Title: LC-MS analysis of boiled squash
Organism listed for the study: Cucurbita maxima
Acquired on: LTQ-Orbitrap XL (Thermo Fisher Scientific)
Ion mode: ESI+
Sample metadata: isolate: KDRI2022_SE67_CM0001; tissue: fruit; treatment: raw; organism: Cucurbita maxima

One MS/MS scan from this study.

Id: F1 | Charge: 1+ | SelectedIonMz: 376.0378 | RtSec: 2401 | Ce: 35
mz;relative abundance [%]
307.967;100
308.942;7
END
[M+H]+ of C15H16Cl3N3O2, probably Prochloraz, CCCN(CCOc1c(Cl)cc(Cl)cc1Cl)C(=O)n1ccnc1. A better scan would help confirm this. Confidence 0.83.
Ranked candidates for C15H16Cl3N3O2 [M+H]+: Prochloraz, CCCN(CCOc1c(Cl)cc(Cl)cc1Cl)C(=O)n1ccnc1: 0.83; not listed: 0.17
